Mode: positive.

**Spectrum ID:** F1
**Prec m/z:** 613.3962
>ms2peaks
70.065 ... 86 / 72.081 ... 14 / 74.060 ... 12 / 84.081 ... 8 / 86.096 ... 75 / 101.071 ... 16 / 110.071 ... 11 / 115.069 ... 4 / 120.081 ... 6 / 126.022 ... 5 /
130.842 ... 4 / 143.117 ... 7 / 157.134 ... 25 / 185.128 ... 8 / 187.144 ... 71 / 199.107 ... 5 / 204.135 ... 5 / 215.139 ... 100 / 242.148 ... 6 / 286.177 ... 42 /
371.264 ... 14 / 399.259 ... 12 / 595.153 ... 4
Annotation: Fragments with one fitting formula: 157.134 C8H17N2O+, 143.117 C7H15N2O+, 120.081 C8H10N+, 110.071 C5H8N3+, 101.071 C4H9N2O+, 86.096 C5H12N+, 84.081 C5H10N+, 74.060 C3H8NO+, 72.081 C4H10N+, 70.065 C4H8N+. No formula scored well. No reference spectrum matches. Eluted at 275 s.

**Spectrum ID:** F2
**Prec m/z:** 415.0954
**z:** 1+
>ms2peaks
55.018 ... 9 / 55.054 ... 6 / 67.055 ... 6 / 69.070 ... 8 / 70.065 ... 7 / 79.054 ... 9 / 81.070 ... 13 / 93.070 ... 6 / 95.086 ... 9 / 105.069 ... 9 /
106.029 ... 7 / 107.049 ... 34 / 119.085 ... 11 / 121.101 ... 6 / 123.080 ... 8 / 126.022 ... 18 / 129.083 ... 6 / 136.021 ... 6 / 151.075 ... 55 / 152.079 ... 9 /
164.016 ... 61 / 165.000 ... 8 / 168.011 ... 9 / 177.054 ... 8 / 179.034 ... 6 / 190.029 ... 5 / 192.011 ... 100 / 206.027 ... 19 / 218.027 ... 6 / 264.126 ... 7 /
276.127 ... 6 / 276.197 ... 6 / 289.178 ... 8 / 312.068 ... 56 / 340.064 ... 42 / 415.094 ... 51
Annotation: Losses from the precursor: C2H5NO2 to 340.064. Tentative formulas, best first: C20H19N2O6S+ (97% of fragment height). Top candidate: [M+H]+ of C20H18N2O6S. Under C20H19N2O6S+: peaks explained: 340.064 C18H14NO4S+, 312.068 C17H14NO3S+, 218.027 C11H8NO2S+, 206.027 C10H8NO2S+, 192.011 C9H6NO2S+, 179.034 C9H7O4+, 177.054 C10H9O3+, 168.011 C7H6NO2S+, 165.000 C8H5O2S+, 164.016 C8H6NOS+, 151.075 C9H11O2+, 136.021 C7H6NS+, 126.022 C2H8NO3S+, 123.080 C8H11O+, 121.101 C9H13+, 119.085 C9H11+, 107.049 C7H7O+, 106.029 C6H4NO+, 105.069 C8H9+, 95.086 C7H11+, 93.070 C7H9+, 81.070 C6H9+, 79.054 C6H7+, 70.065 C4H8N+, 69.070 C5H9+, 67.055 C5H7+, 55.054 C4H7+, 55.018 C3H3O+. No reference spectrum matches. Eluted at 311 s.

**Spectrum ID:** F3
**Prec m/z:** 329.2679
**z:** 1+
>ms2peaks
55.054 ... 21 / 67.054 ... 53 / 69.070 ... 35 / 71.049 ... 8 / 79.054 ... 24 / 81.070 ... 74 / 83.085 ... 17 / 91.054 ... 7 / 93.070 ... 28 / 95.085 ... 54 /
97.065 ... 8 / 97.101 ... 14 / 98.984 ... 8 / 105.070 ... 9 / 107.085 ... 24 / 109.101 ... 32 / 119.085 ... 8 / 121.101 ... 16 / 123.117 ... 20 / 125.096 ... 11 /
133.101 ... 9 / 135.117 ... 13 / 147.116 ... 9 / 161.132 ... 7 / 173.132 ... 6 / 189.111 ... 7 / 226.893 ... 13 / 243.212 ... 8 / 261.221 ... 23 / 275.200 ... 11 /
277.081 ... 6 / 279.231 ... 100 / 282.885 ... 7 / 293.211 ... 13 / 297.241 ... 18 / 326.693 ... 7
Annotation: Likely formula C19H36O4 ([M+H]+, ion C19H37O4+). (p = 0.85). Eluted at 353 s.
Fragment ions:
  55.054 C4H7+
  67.054 C5H7+
  69.070 C5H9+
  71.049 C4H7O+
  79.054 C6H7+
  81.070 C6H9+
  83.085 C6H11+
  91.054 C7H7+
  93.070 C7H9+
  95.085 C7H11+
  97.065 C6H9O+
  97.101 C7H13+
  105.070 C8H9+
  107.085 C8H11+
  109.101 C8H13+
  119.085 C9H11+
  121.101 C9H13+
  123.117 C9H15+
  125.096 C8H13O+
  133.101 C10H13+
  135.117 C10H15+
  147.116 C11H15+
  161.132 C12H17+
  173.132 C13H17+
  189.111 C9H17O4+
  261.221 C18H29O+ (CH8O3 lost)
  279.231 C18H31O2+ (CH6O2 lost)
  297.241 C18H33O3+ (CH4O lost)

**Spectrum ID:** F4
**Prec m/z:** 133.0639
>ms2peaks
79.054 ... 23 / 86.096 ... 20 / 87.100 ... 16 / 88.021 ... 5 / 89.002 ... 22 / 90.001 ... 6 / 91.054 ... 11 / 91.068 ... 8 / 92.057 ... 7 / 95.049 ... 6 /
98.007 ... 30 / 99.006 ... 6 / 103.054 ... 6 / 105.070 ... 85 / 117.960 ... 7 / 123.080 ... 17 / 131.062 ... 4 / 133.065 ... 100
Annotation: Losses from the precursor: CO to 105.070, C2H2O to 91.054. Fragments with one fitting formula: 105.070 C8H9+, 103.054 C8H7+, 95.049 C6H7O+, 91.054 C7H7+, 86.096 C5H12N+, 79.054 C6H7+. No formula scored well. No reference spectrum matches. Eluted at 376 s.

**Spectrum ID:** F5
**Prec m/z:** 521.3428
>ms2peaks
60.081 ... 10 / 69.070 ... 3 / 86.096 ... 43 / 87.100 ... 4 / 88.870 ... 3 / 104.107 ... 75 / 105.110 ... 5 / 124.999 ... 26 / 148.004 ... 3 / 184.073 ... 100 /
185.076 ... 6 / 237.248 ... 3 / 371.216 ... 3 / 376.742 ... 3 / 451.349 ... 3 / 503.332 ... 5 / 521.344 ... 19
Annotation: Probably LPC 18:2, C26H51NO7P, as [M]+. What was isolated is the M+1 isotope of that ion. (p = 0.77). Eluted at 445 s.

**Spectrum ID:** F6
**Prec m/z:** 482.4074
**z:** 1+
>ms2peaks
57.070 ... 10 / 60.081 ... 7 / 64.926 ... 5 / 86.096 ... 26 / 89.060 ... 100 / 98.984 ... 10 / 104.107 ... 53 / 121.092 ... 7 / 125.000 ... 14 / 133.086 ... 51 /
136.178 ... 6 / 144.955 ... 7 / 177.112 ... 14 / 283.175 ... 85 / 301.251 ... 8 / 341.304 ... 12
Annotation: Fragments with one fitting formula: 133.086 C6H13O3+, 104.107 C5H14NO+, 89.060 C4H9O2+, 86.096 C5H12N+, 60.081 C3H10N+, 57.070 C4H9+. No formula scored well. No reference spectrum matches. Eluted at 491 s.

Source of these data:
Organism or sample type: Mus musculus
Instrument: Q Exactive
Genotype: wild type
Material: feces
Extract: 70% methanol
Dataset: BAAT knockout mouse metabolome
Tags: Mouse, bile acid, BAAT
